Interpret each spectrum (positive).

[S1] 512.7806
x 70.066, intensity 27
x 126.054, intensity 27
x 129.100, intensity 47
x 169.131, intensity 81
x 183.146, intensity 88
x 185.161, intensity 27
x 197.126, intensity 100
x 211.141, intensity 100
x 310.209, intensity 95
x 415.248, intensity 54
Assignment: Low-mass fragments fit 70.066 C4H8N+. Observed at 177 s.

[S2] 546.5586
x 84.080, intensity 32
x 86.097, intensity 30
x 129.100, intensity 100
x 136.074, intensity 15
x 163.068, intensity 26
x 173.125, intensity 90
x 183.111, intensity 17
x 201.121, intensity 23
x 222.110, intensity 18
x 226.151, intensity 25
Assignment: Low-mass fragments fit 86.097 C5H12N+, 84.080 C5H10N+. Observed at 180 s.

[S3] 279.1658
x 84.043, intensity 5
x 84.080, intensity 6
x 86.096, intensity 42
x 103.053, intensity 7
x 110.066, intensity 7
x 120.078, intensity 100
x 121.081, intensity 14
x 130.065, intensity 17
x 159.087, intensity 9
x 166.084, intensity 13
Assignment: Low-mass fragments fit 130.065 C9H8N+, 86.096 C5H12N+, 84.080 C5H10N+. Ranked ion formulas (unconfirmed): C10H23N4O5+ 0.20. Observed at 182 s.

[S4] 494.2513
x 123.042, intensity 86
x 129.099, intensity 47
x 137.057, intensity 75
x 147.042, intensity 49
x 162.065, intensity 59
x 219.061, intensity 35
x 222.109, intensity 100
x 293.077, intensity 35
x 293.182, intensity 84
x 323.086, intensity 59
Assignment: Unassigned. Observed at 182 s.

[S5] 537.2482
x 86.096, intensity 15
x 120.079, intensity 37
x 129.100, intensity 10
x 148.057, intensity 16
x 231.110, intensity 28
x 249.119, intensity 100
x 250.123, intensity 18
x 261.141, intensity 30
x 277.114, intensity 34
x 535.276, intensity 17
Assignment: Ion C25H37N4O9+, likely [M+H]+ of C25H36N4O9; structure open. Class: Polypeptides. This scan alone may not settle the call. Confidence 0.90. Observed at 183 s.
Peak assignments: 86.096: C5H12N+ | 249.119: C8H17N4O5+ | 261.141: C11H21N2O5+ | 277.114: C9H17N4O6+

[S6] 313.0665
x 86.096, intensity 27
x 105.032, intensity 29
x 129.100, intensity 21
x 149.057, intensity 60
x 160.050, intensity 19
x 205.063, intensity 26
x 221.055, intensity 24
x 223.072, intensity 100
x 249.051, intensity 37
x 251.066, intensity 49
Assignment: Neutral losses: CH2O2 + H2O to 249.051. Low-mass fragments fit 86.096 C5H12N+. Observed at 183 s.

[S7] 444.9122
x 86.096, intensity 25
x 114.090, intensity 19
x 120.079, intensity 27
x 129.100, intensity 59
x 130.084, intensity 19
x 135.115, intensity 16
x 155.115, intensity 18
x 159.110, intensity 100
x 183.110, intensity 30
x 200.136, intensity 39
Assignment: Low-mass fragments fit 86.096 C5H12N+. Observed at 184 s.

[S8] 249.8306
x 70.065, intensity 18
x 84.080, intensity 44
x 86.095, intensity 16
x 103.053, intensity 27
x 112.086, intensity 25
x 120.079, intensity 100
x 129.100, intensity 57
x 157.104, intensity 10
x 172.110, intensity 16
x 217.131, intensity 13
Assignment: No annotation. Observed at 184 s.

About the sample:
Species: Solanum tuberosum
Mass spectrometer: maXis
Study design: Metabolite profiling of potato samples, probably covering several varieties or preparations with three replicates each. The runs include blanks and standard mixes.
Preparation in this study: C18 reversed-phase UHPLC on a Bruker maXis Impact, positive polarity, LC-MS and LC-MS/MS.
This injection: method: C18 RP-UHPLC, positive mode, maXis Impact
Study: Food potato 2018
Keywords: Food, potato
Accession: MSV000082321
